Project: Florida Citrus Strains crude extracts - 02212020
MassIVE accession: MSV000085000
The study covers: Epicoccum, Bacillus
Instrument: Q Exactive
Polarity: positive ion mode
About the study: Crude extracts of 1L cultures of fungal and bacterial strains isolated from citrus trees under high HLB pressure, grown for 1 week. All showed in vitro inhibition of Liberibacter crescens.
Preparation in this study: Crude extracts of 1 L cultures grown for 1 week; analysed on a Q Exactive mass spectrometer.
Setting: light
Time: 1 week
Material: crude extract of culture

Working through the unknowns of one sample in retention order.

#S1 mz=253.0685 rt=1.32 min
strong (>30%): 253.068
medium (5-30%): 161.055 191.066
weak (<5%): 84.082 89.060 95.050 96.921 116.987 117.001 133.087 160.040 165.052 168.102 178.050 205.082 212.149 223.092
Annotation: Low-mass fragments fit 95.050 C6H7O+.

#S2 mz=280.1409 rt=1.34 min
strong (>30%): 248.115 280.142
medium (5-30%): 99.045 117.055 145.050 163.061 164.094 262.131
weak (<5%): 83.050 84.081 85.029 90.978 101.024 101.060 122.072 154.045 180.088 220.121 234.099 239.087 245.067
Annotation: Neutral losses: CH4O to 248.115. Low-mass fragments fit 164.094 C7H10N5+, 163.061 C6H11O5+, 145.050 C6H9O4+, 117.055 C5H9O3+, 101.060 C5H9O2+, 99.045 C5H7O2+.

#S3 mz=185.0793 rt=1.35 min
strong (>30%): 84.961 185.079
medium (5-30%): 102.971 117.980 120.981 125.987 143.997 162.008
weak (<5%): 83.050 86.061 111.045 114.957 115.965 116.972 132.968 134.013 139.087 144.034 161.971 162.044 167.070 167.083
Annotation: Reads as inorganic or metal-containing ion. (p = 0.80)

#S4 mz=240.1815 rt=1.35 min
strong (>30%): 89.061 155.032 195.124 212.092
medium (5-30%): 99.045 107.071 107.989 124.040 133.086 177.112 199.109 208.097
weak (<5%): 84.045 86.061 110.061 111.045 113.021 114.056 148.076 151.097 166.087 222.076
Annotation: Ion formula C10H26NO5+; adduct and structure open. A better scan would help confirm this.

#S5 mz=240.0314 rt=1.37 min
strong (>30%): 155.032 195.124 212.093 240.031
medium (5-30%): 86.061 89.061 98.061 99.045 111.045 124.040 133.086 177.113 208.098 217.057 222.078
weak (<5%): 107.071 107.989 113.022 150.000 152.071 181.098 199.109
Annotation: Low-mass fragments fit 124.040 C6H6NO2+, 111.045 C6H7O2+, 99.045 C5H7O2+, 98.061 C5H8NO+, 89.061 C4H9O2+, 86.061 C4H8NO+. Possible markers: 89.061 (polyethylene glycol unit).

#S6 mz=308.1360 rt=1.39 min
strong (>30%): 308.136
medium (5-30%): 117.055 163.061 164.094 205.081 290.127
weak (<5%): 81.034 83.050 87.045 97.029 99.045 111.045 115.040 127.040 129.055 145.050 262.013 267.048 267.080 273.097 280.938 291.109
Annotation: Neutral losses: H2O to 290.127. Low-mass fragments fit 164.094 C7H10N5+, 129.055 C6H9O3+, 117.055 C5H9O3+, 97.029 C5H5O2+.

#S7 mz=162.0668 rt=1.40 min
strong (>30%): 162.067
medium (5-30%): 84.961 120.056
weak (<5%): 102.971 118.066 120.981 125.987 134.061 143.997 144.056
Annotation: Ion C8H8N3O+, likely [M+H]+ of C8H7N3O; structure open. (p = 0.84).
Peak assignments: 120.056: C6H6N3+ loss of C2H2O; 144.056: C8H6N3+ loss of H2O; 162.067: C8H8N3O+ (precursor)

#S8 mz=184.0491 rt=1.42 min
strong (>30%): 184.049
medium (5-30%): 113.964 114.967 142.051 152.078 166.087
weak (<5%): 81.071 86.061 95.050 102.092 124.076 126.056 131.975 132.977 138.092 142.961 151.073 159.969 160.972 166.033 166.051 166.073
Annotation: Ion formula C8H7N3NaO+; adduct and structure open. This ion alone may not settle the call.
